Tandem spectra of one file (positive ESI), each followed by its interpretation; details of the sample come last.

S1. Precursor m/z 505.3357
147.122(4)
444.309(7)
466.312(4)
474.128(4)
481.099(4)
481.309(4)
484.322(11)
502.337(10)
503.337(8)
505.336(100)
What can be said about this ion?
Ion formula probably C24H50NaO9+. Another ion of the same compound would help confirm this. Retention time: 263 s.

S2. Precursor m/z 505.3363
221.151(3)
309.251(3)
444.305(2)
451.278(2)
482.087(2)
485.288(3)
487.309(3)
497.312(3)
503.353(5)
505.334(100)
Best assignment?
Ion formula probably C24H50NaO9+. Another ion of the same compound would help confirm this. Retention time: 264 s.

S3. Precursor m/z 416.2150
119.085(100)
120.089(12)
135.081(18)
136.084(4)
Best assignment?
Low-mass fragments fit 135.081 C9H11O+, 119.085 C9H11+. Retention time: 311 s.

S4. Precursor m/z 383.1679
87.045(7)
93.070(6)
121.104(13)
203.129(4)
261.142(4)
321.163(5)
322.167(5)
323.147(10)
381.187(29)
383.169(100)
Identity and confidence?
Ion formula probably C17H28NaO8+. This scan alone may not settle the call. Retention time: 278 s.

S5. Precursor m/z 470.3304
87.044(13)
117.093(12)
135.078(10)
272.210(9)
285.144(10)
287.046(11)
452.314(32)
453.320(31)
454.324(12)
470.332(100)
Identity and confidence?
Low-mass fragments fit 87.044 C4H7O2+. Retention time: 281 s.

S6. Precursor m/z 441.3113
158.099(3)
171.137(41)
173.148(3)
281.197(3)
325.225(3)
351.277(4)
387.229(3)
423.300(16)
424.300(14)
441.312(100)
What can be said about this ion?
Ion formula probably C27H41N2O3+. Retention time: 297 s.
Peaks:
- 171.137 C10H19O2+
- 325.225 C21H29N2O+
- 351.277 C24H35N2+ (C3H6O3 lost)
- 423.300 C27H39N2O2+ (H2O lost)
- 441.312 precursor

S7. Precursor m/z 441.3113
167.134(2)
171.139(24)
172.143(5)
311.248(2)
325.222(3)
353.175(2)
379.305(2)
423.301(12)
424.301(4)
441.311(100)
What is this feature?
Ion formula probably C27H41N2O3+. This scan alone may not settle the call. Retention time: 297 s.

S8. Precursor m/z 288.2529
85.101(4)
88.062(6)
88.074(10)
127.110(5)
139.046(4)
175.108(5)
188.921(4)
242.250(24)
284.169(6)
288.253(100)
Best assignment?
C16H34NO3+; most likely C16H33NO3 as [M+H]+. No structure assigned. Retention time: 285 s.

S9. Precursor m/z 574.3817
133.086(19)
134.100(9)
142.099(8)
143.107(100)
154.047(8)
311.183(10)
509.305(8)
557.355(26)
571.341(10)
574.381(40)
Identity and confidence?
Ion formula probably C26H56NO12+. This scan alone may not settle the call. Retention time: 262 s.
Peaks:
- 133.086 C6H13O3+
- 143.107 C8H15O2+
- 311.183 C17H27O5+
- 557.355 C26H53O12+ (NH3 lost)
- 574.381 precursor

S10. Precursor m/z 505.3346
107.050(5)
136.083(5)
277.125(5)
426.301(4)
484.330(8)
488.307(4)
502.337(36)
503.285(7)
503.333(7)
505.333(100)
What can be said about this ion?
Ion formula probably C24H50NaO9+. Another ion of the same compound would help confirm this. Retention time: 262 s.

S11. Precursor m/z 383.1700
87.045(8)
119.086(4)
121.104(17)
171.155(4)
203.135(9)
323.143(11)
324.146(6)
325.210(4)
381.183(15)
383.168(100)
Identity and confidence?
Ion formula probably C17H28NaO8+. This scan alone may not settle the call. Retention time: 277 s.

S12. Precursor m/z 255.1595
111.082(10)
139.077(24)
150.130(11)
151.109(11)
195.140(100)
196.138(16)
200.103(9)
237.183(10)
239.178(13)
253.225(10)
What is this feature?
Ion formula probably C14H23O4+. This scan alone may not settle the call. Retention time: 268 s.

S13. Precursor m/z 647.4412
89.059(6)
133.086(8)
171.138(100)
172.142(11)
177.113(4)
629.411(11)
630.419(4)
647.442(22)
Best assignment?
Low-mass fragments fit 171.138 C10H19O2+, 133.086 C6H13O3+, 89.059 C4H9O2+. Retention time: 300 s.

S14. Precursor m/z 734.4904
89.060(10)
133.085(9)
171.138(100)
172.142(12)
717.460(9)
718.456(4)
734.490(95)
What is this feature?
[M+NH4]+ of C34H68O15, probably CCCCCCCC(=O)OCCOCCOCCOCCOCCOCCOCCOCCOCCOCCOCCOCCOCCO. Class: Fatty Acyls. Retention time: 302 s.
Peaks:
- 89.060 C4H9O2+ from *CCOCCO
- 133.085 C6H13O3+ from *CCOCCOCCO
- 171.138 C10H19O2+ from *CCOC(=O)CCCCCCC
- 717.460 C34H69O15+ (NH3 lost)
- 718.456 C33H68NO15+ (CH4 lost)
- 734.490 precursor
Chance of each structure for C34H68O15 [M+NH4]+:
- CCCCCCCC(=O)OCCOCCOCCOCCOCCOCCOCCOCCOCCOCCOCCOCCOCCO (0.74)
- CCCCC(CC)C(=O)OCCOCCOCCOCCOCCOCCOCCOCCOCCOCCOCCOCCOCCO (0.04)
- other (0.22)

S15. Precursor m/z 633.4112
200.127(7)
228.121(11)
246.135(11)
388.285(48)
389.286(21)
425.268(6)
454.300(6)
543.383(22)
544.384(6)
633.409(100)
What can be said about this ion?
Unassigned. Retention time: 260 s.

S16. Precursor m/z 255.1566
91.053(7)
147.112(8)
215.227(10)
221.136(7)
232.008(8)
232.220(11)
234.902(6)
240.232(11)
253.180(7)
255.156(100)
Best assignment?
The ion is C12H24NaO4+. This scan alone may not settle the call. Retention time: 284 s.

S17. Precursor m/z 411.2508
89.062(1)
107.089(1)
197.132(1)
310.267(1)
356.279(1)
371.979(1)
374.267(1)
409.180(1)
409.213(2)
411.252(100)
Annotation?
Ion formula probably C24H36NaO4+. This scan alone may not settle the call. Retention time: 307 s.

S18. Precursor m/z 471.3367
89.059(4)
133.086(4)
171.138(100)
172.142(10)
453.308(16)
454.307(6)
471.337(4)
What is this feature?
Low-mass fragments fit 171.138 C10H19O2+. Candidate ion formulas, none certain: C24H47N4O3S+ (61% of fragment height). Retention time: 295 s.

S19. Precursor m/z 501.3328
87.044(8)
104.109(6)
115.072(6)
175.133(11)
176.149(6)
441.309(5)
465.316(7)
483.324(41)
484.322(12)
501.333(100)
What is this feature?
Ion formula probably C29H45N2O5+. Retention time: 262 s.
Peaks:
- 87.044 C4H7O2+
- 175.133 C9H19O3+
- 441.309 C27H41N2O3+ (C2H4O2 lost)
- 483.324 C29H43N2O4+ (H2O lost)
- 501.333 precursor

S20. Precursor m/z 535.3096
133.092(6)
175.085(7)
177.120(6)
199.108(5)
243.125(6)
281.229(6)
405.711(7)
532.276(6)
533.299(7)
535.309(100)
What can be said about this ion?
The ion is C24H48NaO11+. Another ion of the same compound would help confirm this. Retention time: 260 s.

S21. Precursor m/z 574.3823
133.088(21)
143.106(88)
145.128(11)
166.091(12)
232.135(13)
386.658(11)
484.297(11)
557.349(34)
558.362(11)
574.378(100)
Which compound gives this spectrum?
The ion is C26H56NO12+. This scan alone may not settle the call. Retention time: 260 s.

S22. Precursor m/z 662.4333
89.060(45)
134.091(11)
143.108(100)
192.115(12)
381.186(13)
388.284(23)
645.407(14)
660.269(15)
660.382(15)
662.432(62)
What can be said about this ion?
The ion is C30H64NO14+. This scan alone may not settle the call. Retention time: 265 s.

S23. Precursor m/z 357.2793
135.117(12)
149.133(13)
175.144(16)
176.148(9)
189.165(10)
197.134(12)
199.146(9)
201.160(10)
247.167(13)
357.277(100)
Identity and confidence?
Ion formula probably C24H37O2+. Retention time: 299 s.

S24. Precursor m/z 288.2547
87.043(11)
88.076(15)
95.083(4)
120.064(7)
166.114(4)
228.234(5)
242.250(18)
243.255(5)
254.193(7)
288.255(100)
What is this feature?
Precursor loses CH2O2 to 242.250, C2H4O2 to 228.234. Low-mass fragments fit 88.076 C4H10NO+. Retention time: 284 s.

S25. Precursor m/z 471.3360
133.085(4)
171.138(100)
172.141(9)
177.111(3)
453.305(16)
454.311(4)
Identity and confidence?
Low-mass fragments fit 171.138 C10H19O2+. Candidate ion formulas, none certain: C24H47N4O3S+ (68% of fragment height). Retention time: 296 s.

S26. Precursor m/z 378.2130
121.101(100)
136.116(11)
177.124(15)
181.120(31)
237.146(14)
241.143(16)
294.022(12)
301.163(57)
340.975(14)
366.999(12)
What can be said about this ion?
Ion formula probably C17H32NO8+. Retention time: 277 s.

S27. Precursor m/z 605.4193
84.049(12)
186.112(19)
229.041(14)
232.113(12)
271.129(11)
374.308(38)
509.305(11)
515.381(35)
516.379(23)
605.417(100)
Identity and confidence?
Unknown. Retention time: 290 s.

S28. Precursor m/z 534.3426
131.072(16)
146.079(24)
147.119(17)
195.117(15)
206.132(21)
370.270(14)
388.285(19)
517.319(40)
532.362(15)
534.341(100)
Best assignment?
Precursor loses C6H10O4 to 388.285. Retention time: 265 s.

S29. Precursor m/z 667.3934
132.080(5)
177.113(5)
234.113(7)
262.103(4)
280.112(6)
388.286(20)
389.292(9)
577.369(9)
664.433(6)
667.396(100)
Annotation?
Low-mass fragments fit 132.080 C9H10N+. Retention time: 266 s.

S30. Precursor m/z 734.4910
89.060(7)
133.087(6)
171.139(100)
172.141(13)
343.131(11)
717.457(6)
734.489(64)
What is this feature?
[M+NH4]+ of C34H68O15, probably CCCCCCCC(=O)OCCOCCOCCOCCOCCOCCOCCOCCOCCOCCOCCOCCOCCO. Class: Fatty Acyls. Retention time: 303 s.
Peaks:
- 89.060 C4H9O2+ from *CCOCCO
- 171.139 C10H19O2+ from *CCOC(=O)CCCCCCC
- 717.457 C34H69O15+ (NH3 lost)
- 734.489 precursor
Chance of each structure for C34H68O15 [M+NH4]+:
- CCCCCCCC(=O)OCCOCCOCCOCCOCCOCCOCCOCCOCCOCCOCCOCCOCCO (0.73)
- CCCCC(CC)C(=O)OCCOCCOCCOCCOCCOCCOCCOCCOCCOCCOCCOCCOCCO (0.04)
- other (0.23)

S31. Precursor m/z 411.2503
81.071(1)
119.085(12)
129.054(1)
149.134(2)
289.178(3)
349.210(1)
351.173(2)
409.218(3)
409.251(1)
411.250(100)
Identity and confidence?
Ion formula probably C24H36NaO4+. Retention time: 310 s.
Peaks:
- 119.085 C9H11+
- 129.054 C6H9O3+
- 411.250 precursor

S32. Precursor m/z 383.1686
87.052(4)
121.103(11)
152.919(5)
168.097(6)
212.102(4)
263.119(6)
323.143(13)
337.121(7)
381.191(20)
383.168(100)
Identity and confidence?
Ion formula probably C17H28NaO8+. This scan alone may not settle the call. Retention time: 276 s.

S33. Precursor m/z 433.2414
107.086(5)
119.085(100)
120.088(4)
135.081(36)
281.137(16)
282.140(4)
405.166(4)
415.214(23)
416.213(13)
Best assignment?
Precursor loses NH3 to 416.213. Low-mass fragments fit 135.081 C9H11O+, 119.085 C9H11+. Candidate ion formulas, none certain: C20H34N4NaO5+ (64% of fragment height). Retention time: 311 s.

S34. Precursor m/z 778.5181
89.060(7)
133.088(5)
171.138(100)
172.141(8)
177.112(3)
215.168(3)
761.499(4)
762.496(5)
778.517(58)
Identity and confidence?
Tentatively CCCCCCCC(=O)OCCOCCOCCOCCOCCOCCOCCOCCOCCOCCOCCOCCOCCOCCO (C36H72O16, [M+NH4]+). Retention time: 302 s.
Peaks:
- 89.060 C4H9O2+
- 171.138 C10H19O2+
- 778.517 precursor
Chance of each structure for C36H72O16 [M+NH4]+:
- CCCCCCCC(=O)OCCOCCOCCOCCOCCOCCOCCOCCOCCOCCOCCOCCOCCOCCO (0.70)
- CCCCC(CC)C(=O)OCCOCCOCCOCCOCCOCCOCCOCCOCCOCCOCCOCCOCCOCCO (0.04)
- other (0.26)

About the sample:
Source: Homo sapiens
MS platform: maXis impact HD
Extract: 90% ethanol-water
Material: stool (fecal swab)
Method: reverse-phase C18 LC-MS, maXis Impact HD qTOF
Project: American Gut Phase 1 - Metabolomics
